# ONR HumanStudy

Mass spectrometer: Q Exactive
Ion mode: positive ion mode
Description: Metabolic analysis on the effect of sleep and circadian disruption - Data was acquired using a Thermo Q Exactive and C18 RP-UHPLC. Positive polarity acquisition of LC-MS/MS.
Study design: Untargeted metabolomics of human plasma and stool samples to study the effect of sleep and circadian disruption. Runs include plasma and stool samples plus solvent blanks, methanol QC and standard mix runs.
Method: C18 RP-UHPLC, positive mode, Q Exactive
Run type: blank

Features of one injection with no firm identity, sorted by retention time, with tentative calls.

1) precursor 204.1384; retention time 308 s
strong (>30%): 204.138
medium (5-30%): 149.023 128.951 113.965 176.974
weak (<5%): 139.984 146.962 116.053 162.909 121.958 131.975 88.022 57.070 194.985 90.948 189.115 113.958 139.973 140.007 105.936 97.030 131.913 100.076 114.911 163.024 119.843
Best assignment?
Ion formula probably C13H18NO+. This spectrum alone may not be enough to confirm it.

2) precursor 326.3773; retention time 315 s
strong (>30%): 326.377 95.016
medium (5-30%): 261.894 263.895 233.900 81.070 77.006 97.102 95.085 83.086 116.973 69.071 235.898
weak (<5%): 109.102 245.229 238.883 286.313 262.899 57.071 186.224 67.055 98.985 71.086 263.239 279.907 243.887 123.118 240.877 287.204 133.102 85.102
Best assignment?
Ion formula probably C22H48N+. This spectrum alone may not be enough to confirm it.

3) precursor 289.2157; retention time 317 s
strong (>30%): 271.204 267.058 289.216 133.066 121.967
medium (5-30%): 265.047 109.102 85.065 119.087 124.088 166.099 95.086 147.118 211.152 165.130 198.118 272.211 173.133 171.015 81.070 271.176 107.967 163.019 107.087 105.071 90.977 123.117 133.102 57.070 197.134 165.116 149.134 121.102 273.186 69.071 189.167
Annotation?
Ion formula C19H29O2+; adduct and structure open.

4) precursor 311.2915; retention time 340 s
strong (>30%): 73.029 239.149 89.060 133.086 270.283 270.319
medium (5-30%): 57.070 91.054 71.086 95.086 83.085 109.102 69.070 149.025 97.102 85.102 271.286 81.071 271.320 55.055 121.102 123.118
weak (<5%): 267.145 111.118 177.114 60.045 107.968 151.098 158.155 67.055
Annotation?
No annotation.

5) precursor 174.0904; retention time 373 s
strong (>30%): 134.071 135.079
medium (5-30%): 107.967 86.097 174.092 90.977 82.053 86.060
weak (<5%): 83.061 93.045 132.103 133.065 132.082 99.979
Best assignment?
Unknown.

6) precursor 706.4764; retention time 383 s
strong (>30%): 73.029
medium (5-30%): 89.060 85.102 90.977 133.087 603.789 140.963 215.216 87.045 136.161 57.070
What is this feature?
Unassigned.

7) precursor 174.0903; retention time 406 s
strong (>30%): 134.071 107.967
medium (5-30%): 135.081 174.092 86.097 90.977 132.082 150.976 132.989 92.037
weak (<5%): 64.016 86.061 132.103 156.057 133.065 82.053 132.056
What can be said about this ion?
Ion formula probably C11H12NO+.

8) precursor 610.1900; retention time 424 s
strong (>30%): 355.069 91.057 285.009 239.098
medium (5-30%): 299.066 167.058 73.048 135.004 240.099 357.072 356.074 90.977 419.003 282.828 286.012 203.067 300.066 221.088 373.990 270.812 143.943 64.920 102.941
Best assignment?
Likely siloxane background ion. Estimated probability 0.95.

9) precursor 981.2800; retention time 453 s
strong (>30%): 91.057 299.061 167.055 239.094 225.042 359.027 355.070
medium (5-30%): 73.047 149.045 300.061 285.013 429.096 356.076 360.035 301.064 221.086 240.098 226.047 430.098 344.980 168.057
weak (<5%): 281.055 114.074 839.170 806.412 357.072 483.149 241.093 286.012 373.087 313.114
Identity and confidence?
Likely siloxane background ion. Estimated probability 0.95.

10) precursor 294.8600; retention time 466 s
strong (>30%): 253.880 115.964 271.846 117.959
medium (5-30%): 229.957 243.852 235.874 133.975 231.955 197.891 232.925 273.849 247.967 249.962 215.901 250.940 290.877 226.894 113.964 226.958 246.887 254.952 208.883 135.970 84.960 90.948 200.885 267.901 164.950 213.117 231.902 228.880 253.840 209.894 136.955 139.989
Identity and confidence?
Likely inorganic or metal-containing ion. Estimated probability 0.80.
